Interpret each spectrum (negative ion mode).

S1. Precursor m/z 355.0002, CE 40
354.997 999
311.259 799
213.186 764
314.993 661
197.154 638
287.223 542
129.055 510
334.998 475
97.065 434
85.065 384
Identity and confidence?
No confident match or formula. The spectrum may be mixed. Elutes at 6.5 min.

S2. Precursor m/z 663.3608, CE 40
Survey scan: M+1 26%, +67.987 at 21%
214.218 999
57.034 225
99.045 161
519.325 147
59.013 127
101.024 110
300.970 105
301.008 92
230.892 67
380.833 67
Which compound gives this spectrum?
Unassigned. Elutes at 6.5 min.

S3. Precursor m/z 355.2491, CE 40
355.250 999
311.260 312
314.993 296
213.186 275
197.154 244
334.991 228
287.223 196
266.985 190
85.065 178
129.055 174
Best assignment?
Not annotated. The spectrum may be mixed. Elutes at 6.5 min.

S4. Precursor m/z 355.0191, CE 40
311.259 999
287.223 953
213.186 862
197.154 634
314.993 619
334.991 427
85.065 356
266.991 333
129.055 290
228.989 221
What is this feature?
No confident match or formula. The spectrum may be mixed. Elutes at 6.5 min.

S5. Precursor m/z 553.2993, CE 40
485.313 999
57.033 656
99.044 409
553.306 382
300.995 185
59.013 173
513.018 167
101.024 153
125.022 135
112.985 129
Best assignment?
Unassigned. The spectrum may be mixed. Elutes at 6.5 min.

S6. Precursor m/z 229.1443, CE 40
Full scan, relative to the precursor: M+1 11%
229.144 999 C12H21O4- (precursor)
211.133 456 C12H19O3-
167.143 274 C11H19O-
209.005 104
188.996 85
92.995 54
161.001 52
140.995 36
181.010 36
208.985 33
What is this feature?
A weak lead: FA 12:1;O2, C12H22O4, [M-H]-. Confidence 0.52. Elutes at 6.5 min.

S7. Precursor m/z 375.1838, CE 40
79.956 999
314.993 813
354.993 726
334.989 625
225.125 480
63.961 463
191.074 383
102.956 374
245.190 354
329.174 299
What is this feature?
Not annotated. The spectrum may be mixed. Elutes at 6.5 min.

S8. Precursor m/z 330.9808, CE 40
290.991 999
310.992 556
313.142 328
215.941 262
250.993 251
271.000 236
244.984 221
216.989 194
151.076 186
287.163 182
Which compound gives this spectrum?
Unassigned. The spectrum may be mixed. Elutes at 6.6 min.

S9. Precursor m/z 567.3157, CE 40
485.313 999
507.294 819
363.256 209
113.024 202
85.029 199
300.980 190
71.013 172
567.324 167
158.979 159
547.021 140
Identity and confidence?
Best ion formula, uncertain: C28H48NaO10-. This ion alone may not settle the call. The spectrum may be mixed. Elutes at 6.5 min.

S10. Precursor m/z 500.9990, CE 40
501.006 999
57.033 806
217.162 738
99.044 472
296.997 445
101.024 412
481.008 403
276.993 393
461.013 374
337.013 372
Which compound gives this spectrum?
Unknown. The spectrum may be mixed. Elutes at 6.5 min.

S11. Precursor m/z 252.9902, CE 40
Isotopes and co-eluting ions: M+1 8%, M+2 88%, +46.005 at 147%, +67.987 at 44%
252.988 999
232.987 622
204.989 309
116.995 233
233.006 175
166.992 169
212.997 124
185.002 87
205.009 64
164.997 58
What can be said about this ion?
Likely copper adduct ion: CuC9H11O3Na-. Confidence 0.60. Elutes at 6.5 min.

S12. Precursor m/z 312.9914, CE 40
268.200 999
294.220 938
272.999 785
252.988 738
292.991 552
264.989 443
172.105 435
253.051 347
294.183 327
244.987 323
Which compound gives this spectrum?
Unassigned. The spectrum may be mixed. Elutes at 6.5 min.

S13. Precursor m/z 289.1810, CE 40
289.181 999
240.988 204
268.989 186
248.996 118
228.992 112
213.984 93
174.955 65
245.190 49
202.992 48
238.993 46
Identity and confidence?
Ion formula C18H25O3-; adduct and structure open. This ion alone may not settle the call. The spectrum may be mixed. Elutes at 6.6 min.

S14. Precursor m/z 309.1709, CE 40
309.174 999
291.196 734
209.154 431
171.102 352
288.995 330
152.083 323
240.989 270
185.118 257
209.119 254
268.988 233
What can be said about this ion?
No confident match or formula. The spectrum may be mixed. Elutes at 6.6 min.

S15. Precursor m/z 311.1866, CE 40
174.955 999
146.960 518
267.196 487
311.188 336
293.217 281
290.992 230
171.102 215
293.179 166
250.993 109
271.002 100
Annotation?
Best ion formula, uncertain: C17H27O5-. This ion alone may not settle the call. The spectrum may be mixed. Elutes at 6.5 min.

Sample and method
Organism or sample type: Triticum aestivum
Acquired on: Thermo Q Exactive HF-X Orbitrap
Material: grain
Method: negative polarity, C18
Strain: Zhoumai 22
Extract: 80% methanol
Sample: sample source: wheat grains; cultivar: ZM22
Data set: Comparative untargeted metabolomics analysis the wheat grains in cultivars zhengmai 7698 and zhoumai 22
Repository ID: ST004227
